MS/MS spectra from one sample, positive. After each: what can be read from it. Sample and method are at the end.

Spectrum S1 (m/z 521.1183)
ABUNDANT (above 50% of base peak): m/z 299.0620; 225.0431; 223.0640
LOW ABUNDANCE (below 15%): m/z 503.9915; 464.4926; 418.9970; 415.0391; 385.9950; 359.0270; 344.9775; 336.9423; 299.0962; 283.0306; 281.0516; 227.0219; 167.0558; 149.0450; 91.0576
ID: Likely siloxane background ion. Confidence 0.95. Retention time: 11.9 min.

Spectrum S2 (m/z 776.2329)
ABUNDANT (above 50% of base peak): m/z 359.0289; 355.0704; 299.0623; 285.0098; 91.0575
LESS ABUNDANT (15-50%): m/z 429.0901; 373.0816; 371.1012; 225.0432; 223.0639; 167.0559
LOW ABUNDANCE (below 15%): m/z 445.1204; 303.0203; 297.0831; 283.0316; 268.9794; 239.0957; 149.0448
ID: Likely siloxane background ion. Confidence 0.95. Retention time: 12.8 min.

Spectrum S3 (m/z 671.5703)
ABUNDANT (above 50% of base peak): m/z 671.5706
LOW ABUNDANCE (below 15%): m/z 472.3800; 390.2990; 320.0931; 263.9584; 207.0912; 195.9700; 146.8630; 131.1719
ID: Ranked ion formulas (unconfirmed): C42H75N2O4+ 0.09. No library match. Retention time: 13.0 min.

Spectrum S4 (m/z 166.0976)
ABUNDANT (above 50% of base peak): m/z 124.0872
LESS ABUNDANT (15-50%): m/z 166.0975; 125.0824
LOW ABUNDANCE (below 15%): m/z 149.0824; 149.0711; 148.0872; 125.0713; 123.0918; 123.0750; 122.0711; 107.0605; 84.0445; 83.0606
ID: Mass differences fit C2H2O to 124.0872. Main product ions: 148.0872 C8H10N3+, 125.0713 C6H9N2O+, 124.0872 C6H10N3+, 83.0606 C4H7N2+. C8H12N3O+; most likely C8H11N3O as [M+H]+. No structure assigned. Confidence 0.89. Retention time: 12.2 min.
Ranked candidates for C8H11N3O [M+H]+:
  0.09 N-(2,5-dimethylpyrimidin-4-yl)acetamide, CC(=O)Nc1nc(C)ncc1C (in silico)
  0.04 CC(=O)Nc1cnc(C)nc1C (in silico)
  0.04 CC(=O)Nc1nc(C)cnc1C (in silico)
  0.83 other

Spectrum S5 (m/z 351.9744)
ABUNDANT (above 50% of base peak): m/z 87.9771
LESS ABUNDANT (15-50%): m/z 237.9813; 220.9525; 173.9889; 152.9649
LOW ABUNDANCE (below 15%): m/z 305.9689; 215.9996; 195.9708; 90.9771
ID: Likely inorganic or metal-containing ion. Confidence 0.80. Retention time: 12.7 min.

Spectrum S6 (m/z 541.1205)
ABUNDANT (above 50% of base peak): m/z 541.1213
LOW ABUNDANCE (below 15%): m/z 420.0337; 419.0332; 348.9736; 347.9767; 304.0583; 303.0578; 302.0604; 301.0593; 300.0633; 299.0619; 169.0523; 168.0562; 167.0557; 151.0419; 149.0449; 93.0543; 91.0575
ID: Formula: undetermined. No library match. Retention time: 12.2 min.

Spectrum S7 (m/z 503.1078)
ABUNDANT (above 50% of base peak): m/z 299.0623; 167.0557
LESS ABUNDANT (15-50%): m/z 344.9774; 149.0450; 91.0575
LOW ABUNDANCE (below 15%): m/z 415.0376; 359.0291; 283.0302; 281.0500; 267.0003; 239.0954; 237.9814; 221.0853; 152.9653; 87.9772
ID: Likely siloxane background ion. Confidence 0.95. Retention time: 12.2 min.

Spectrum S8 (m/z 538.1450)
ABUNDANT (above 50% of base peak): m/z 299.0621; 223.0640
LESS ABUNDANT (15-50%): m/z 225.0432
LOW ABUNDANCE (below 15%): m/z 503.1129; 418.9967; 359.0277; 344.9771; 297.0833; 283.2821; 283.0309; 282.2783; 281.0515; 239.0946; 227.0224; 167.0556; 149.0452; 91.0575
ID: Likely siloxane background ion. Confidence 0.95. Retention time: 11.9 min.

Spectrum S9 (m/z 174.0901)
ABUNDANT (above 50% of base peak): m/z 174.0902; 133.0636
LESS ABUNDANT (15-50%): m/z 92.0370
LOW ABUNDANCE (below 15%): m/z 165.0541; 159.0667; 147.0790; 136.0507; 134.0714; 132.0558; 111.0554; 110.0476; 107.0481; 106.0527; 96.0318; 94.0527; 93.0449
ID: Mass differences fit HCN to 147.0790. Formula: undetermined. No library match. Retention time: 12.7 min.

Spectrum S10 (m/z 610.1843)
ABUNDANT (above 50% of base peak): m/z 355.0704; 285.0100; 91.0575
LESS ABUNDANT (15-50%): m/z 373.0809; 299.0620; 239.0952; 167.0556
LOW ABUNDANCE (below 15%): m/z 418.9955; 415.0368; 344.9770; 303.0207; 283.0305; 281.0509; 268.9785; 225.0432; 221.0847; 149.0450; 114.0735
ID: Likely siloxane background ion. Confidence 0.95. Retention time: 12.2 min.

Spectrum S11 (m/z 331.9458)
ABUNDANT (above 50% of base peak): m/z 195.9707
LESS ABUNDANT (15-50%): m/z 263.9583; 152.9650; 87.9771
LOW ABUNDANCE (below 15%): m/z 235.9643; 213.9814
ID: Likely inorganic or metal-containing ion. Confidence 0.80. Retention time: 12.4 min.

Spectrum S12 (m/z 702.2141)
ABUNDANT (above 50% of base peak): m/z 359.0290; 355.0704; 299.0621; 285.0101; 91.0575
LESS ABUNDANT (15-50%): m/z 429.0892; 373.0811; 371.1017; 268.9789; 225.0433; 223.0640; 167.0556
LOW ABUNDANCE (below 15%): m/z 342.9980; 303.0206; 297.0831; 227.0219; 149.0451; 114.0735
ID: Likely siloxane background ion. Confidence 0.95. Retention time: 12.1 min.

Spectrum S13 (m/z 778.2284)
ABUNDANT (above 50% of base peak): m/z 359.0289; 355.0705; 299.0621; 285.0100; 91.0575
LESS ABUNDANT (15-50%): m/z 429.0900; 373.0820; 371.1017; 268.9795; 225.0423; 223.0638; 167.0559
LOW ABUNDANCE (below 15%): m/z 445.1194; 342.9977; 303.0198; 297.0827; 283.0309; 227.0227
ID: Likely siloxane background ion. Confidence 0.95. Retention time: 12.1 min.

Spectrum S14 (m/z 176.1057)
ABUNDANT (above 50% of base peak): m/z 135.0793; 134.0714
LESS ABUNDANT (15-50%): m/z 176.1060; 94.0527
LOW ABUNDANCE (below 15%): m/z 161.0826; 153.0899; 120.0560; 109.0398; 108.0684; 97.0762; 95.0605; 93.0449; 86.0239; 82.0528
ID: Formula: undetermined. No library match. Retention time: 12.1 min.

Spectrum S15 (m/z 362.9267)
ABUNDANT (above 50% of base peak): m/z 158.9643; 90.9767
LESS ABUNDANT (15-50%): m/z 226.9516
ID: Reads as salt cluster ion (C5H5O10Na6+). Confidence 0.94. Retention time: 12.8 min.

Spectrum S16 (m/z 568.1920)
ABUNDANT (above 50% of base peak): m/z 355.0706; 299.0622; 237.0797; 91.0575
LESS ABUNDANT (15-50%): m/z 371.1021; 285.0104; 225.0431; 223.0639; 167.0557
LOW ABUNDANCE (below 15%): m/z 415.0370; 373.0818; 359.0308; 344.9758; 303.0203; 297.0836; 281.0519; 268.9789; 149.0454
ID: Likely siloxane background ion. Confidence 0.95. Retention time: 11.9 min.

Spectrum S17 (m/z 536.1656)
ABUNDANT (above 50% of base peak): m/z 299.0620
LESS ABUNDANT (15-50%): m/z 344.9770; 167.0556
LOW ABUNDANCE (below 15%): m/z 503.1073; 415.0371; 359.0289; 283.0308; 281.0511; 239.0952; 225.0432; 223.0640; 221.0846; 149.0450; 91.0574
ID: Likely siloxane background ion. Confidence 0.95. Retention time: 12.2 min.

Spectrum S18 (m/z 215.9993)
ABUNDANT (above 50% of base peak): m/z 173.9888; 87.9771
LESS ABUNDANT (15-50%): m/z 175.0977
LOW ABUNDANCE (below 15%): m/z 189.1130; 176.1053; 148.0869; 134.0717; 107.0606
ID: Likely inorganic or metal-containing ion. This scan alone may not settle the call. Confidence 0.78. Retention time: 13.0 min.

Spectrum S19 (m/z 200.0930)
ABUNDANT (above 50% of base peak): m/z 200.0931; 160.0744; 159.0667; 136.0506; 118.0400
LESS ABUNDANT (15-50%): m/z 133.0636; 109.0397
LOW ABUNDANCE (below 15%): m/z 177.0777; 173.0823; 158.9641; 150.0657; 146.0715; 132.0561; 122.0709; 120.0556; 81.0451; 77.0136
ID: Main product ions: 159.0667 C8H7N4+, 118.0400 C6H4N3+. Ion formula C10H10N5+; adduct and structure open. Confidence 0.93. Retention time: 11.9 min.

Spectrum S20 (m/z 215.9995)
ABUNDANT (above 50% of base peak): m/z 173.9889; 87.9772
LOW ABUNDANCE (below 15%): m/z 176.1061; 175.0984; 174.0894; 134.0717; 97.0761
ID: Mass differences fit C2H2O to 173.9889. Formula: undetermined. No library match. Retention time: 12.4 min.

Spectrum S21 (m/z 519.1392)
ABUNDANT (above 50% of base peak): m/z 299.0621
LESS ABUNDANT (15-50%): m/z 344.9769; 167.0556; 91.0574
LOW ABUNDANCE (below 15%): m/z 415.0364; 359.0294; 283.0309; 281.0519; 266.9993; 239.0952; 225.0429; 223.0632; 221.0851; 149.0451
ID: Likely siloxane background ion. Confidence 0.95. Retention time: 12.1 min.

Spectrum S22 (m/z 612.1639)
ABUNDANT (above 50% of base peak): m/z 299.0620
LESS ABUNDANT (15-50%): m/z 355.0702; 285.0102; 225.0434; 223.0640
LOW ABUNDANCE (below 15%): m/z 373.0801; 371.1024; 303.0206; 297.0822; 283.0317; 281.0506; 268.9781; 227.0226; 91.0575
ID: Likely siloxane background ion. Confidence 0.95. Retention time: 12.5 min.

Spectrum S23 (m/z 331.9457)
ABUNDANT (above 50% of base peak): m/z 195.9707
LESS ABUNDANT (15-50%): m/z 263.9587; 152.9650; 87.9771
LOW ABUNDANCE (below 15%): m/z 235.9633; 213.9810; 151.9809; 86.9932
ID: Likely inorganic or metal-containing ion. Confidence 0.80. Retention time: 13.0 min.

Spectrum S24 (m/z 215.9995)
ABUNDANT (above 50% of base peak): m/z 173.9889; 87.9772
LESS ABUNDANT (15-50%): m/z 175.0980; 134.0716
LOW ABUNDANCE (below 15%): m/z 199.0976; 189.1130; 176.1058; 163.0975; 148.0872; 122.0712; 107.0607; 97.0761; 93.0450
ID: Mass differences fit C2H2O to 173.9889. Formula: undetermined. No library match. Retention time: 12.1 min.

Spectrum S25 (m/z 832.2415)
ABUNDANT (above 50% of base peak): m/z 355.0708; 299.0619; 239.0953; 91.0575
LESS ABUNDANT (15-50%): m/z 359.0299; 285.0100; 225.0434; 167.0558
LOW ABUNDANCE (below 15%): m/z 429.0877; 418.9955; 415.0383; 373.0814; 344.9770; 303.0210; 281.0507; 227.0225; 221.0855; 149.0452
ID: Likely siloxane background ion. Confidence 0.95. Retention time: 12.0 min.

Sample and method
MS platform: Q Exactive
Method: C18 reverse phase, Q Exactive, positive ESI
Run type: blank
Dataset: Lab ETNP 2017 and 2018
Tags: DOM, marine metabolomes
